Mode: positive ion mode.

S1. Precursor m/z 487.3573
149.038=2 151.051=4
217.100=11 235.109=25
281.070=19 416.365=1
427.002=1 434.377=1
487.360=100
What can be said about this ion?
Best ion formula, uncertain: C25H52NaO7+. Another ion of the same compound would help confirm this. Retention time: 2.3 min.

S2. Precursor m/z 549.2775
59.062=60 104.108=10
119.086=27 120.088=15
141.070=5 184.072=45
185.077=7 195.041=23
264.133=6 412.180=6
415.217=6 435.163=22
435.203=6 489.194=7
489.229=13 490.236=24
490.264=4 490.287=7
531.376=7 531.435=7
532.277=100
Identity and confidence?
Fragments with one fitting formula: 119.086 C9H11+, 104.108 C5H14NO+. Retention time: 2.0 min.

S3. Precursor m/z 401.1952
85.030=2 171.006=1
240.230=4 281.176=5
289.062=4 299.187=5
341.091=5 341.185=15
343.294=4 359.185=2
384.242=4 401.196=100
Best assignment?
Neutral losses: C2H2O to 359.185. Fragments with one fitting formula: 85.030 C4H5O2+. Retention time: 1.9 min.

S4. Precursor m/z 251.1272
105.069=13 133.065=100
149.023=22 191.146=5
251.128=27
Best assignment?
Ion C14H19O4+, likely [M+H]+ of C14H18O4; structure open. Likely class: Benzene and substituted derivatives. Retention time: 1.0 min.
Peaks: 251.128 C14H19O4+ precursor; 149.023 C8H5O3+; 133.065 C9H9O+

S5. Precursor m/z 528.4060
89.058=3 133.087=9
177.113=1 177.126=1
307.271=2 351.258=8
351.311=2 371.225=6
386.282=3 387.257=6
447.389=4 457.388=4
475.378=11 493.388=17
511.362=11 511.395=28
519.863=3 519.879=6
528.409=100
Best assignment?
Best ion formula, uncertain: C26H58NO9+. A better scan would help confirm this. Retention time: 1.2 min.

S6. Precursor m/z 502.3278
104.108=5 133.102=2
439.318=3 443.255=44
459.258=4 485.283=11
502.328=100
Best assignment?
A weak lead: LPC O-16:1, C24H50NO6P, [M+Na]+. A better scan would help confirm this. Retention time: 2.1 min.
Peaks: 502.328 C24H50NNaO6P+ precursor; 443.255 C21H41NaO6P+ (loss of C3H9N); 439.318 C22H48O6P+ (loss of C2H2NNa); 133.102 C10H13+; 104.108 C5H14NO+

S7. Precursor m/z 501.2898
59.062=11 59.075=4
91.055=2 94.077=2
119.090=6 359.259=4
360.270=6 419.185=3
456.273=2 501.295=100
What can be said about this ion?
Neutral losses: C2H8NO4P to 360.270. Fragments with one fitting formula: 91.055 C7H7+. Often a marker: 91.055 (benzyl or tropylium); isomers are possible. Retention time: 1.1 min.

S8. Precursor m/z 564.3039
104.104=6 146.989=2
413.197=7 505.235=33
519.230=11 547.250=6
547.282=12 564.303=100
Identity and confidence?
Neutral losses: NH3 to 547.282, C3H9N to 505.235. Retention time: 1.1 min.

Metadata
Source: Homo sapiens
Study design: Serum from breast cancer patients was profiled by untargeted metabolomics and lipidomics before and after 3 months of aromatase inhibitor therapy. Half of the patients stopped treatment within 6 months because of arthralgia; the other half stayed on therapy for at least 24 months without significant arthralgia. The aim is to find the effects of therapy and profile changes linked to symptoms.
Sample metadata: time: 3 months; material: serum; treatment: aromatase inhibitor therapy; clinical group: no significant arthralgia, stayed on therapy; method: positive mode
Project: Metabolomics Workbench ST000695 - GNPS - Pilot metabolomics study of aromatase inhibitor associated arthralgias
